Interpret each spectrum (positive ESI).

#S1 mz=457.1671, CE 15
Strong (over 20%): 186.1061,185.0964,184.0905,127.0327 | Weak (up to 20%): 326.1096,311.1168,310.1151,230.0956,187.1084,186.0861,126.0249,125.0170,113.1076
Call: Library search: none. Ranked ion formulas (unconfirmed): C18H29N6O4S2+ 0.13. Low-mass fragments fit 113.1076 C6H13N2+. Retention 535 s.

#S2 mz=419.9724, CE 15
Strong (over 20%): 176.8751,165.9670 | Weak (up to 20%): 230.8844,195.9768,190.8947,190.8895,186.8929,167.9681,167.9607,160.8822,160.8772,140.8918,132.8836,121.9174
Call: Reads as inorganic or metal-containing ion. Retention 582 s.

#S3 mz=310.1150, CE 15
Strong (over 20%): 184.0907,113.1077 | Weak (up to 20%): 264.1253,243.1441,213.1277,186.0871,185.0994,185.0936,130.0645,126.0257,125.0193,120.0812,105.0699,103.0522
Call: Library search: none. No confident formula. Low-mass fragments fit 130.0645 C9H8N+, 120.0812 C8H10N+, 113.1077 C6H13N2+, 105.0699 C8H9+. Retention 544 s.

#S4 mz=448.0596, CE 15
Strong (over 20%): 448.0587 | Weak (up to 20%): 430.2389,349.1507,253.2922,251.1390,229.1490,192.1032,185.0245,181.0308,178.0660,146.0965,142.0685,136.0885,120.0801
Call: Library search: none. No confident formula. Low-mass fragments fit 146.0965 C10H12N+, 120.0801 C8H10N+. Retention 528 s.

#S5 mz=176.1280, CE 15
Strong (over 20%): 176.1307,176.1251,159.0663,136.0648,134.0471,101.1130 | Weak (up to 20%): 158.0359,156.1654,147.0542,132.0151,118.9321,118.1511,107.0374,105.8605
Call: Tentative composition C8H18NO3+. Some main peaks are unassigned, so the spectrum may be mixed. Retention 541 s.

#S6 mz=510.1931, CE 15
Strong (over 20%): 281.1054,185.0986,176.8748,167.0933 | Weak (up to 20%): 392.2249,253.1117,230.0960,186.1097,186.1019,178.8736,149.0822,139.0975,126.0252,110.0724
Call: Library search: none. No confident formula. Low-mass fragments fit 149.0822 C7H9N4+, 139.0975 C6H11N4+. Retention 560 s.

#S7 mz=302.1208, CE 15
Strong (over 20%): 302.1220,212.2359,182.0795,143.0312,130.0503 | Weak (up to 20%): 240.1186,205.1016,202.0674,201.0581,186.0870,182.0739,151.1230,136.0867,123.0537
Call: Tentative composition C11H21NNaO7+. A better scan would help confirm this. Retention 529 s.

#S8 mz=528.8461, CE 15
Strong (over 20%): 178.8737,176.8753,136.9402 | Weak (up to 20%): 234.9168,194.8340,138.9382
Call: Reads as inorganic or metal-containing ion. Retention 578 s.

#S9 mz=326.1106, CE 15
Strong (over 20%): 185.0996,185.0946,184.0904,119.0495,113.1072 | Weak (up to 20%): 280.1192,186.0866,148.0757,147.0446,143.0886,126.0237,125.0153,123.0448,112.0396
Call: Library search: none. Ranked ion formulas (unconfirmed): C15H18F2N3OS+ 0.55; C15H15F3N3O2+ 0.31. If right, neutral C15H17F2N3OS, [M+H]+. Assuming C15H18F2N3OS+: peaks explained: 185.0996 C10H17OS+, 184.0904 C8H14N3S+, 148.0757 C9H10NO+, 143.0886 C8H15S+, 125.0153 C5H2FN2O+, 119.0495 C8H7O+, 113.1072 C6H13N2+. Retention 544 s.

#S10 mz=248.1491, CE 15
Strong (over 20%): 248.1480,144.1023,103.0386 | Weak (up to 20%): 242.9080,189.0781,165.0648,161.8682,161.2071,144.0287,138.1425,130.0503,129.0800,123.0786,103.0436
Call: A weak lead: CAR 4:0;O, C11H21NO5, [M+H]+. A better scan would help confirm this. Retention 525 s.
Fragment ions: 248.1480 C11H22NO5+ (precursor); 144.1023 C7H14NO2+; 130.0503 C5H8NO3+; 103.0386 C4H7O3+

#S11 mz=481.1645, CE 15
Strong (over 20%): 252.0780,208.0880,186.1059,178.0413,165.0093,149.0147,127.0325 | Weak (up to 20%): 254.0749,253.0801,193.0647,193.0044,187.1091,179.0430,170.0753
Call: [2M+Na]+ of C9H15N3O2S; best candidate, uncertain: Ergothioneine, C[N+](C)(C)C(Cc1cnc([S-])[nH]1)C(=O)O. Another ion of the same compound would help confirm this. Retention 538 s.
Fragment ions: 193.0044 C6H6N2NaO2S+; 186.1059 C8H16N3S+; 178.0413 C6H9N3NaS+; 165.0093 C5H6N2NaOS+; 149.0147 C5H6N2NaS+; 127.0325 C5H7N2S+

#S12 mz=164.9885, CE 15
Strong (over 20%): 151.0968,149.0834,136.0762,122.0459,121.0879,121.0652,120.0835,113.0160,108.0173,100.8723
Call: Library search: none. No confident formula. Retention 543 s.

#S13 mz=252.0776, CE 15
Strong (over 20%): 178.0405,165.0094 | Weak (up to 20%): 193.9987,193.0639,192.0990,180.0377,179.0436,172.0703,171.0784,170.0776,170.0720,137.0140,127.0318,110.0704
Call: [M+Na]+ of C9H15N3O2S; best candidate, uncertain: Ergothioneine, C[N+](C)(C)C(Cc1cnc([S-])[nH]1)C(=O)O. Another ion of the same compound would help confirm this. Retention 539 s.
Fragment ions: 178.0405 C6H9N3NaS+ (loss of C3H6O2); 170.0720 C5H13N3NaS+ (loss of C4H2O2); 165.0094 C5H6N2NaOS+ (loss of C4H9NO); 127.0318 C5H7N2S+

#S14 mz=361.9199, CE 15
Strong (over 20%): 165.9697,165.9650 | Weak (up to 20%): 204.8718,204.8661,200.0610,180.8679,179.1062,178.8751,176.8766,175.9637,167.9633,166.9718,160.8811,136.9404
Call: Reads as inorganic or metal-containing ion. A better scan would help confirm this. Retention 585 s.

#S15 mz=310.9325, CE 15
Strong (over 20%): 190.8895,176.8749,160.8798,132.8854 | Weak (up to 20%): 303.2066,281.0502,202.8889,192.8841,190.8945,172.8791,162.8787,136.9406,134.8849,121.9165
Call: Reads as inorganic or metal-containing ion. Retention 565 s.

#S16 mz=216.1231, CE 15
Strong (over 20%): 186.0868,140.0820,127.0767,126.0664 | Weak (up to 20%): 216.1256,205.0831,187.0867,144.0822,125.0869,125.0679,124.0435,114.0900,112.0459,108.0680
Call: Tentative composition C10H18NO4+. A better scan would help confirm this. Retention 530 s.

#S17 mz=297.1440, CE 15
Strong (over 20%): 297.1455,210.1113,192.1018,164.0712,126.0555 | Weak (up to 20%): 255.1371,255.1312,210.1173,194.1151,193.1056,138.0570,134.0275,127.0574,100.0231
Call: Tentative composition C14H21N2O5+. This spectrum alone may not be enough to confirm it. Retention 543 s.
Fragment ions: 297.1455 C14H21N2O5+ (precursor); 192.1018 C11H14NO2+; 164.0712 C9H10NO2+; 126.0555 C6H8NO2+

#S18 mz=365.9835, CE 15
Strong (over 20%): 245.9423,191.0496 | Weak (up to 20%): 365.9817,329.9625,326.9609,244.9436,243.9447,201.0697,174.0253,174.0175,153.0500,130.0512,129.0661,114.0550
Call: Reads as inorganic or metal-containing ion. A better scan would help confirm this. Retention 572 s.

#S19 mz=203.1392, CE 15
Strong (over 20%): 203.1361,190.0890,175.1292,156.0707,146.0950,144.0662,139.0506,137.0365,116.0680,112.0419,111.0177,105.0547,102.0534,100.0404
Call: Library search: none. No confident formula. Mass differences fit C3H9N to 144.0662. Low-mass fragments fit 144.0662 C6H10NO3+, 105.0547 C4H9O3+. Retention 546 s.

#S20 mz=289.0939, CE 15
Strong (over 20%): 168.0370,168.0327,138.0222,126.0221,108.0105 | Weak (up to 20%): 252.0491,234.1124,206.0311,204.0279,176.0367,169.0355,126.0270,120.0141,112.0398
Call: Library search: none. Ranked ion formulas (unconfirmed): C11H18N2O5P+ 0.19. Low-mass fragments fit 112.0398 C5H6NO2+. Retention 569 s.

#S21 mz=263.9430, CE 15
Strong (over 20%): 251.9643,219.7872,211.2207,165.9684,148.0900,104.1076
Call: Tentative composition C4H5NNaO7P2+. A better scan would help confirm this. Some main peaks are unassigned, so the spectrum may be mixed. Retention 586 s.

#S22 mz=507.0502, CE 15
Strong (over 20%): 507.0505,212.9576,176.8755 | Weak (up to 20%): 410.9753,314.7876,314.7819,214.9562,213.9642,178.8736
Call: Reads as inorganic or metal-containing ion. Retention 577 s.

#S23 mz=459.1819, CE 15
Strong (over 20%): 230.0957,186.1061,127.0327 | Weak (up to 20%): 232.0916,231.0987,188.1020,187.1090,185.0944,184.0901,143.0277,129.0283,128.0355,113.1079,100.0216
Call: Tentative composition C18H31N6O4S2+. Retention 537 s.
Fragment ions: 186.1061 C8H16N3S+; 185.0944 C11H11N3+•; 184.0901 C8H14N3S+; 127.0327 C5H7N2S+

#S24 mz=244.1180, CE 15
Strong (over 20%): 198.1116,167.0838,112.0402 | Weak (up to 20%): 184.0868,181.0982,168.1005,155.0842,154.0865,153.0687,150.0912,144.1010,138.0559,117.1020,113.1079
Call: Tentative composition C11H18NO5+. A better scan would help confirm this. Retention 529 s.
Fragment ions: 198.1116 C10H16NO3+ (loss of CH2O2); 154.0865 C8H12NO2+ (loss of C3H6O3); 150.0912 C9H12NO+ (loss of C2H6O4); 144.1010 C7H14NO2+; 138.0559 C7H8NO2+; 112.0402 C5H6NO2+

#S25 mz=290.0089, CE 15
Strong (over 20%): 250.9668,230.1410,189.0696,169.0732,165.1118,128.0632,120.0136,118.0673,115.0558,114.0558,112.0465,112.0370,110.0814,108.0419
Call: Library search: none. No confident formula. Retention 556 s.

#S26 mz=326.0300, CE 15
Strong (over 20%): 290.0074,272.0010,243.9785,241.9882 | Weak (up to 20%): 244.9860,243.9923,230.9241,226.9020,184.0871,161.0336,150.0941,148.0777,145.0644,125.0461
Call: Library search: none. No confident formula. Retention 559 s.

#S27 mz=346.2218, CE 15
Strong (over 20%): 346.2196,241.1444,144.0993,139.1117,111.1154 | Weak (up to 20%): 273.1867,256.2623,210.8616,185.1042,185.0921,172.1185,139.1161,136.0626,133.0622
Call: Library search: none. No confident formula. Low-mass fragments fit 172.1185 C6H14N5O+. Retention 553 s.

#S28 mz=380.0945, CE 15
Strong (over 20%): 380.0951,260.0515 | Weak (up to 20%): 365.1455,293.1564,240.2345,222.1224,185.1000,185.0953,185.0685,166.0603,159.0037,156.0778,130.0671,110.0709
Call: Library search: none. No confident formula. Low-mass fragments fit 110.0709 C5H8N3+. Retention 526 s.

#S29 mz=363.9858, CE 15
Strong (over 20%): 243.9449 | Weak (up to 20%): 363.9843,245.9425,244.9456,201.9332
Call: Reads as inorganic or metal-containing ion. Retention 570 s.

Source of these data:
Acquired on: Waters SYNAPT G2-S
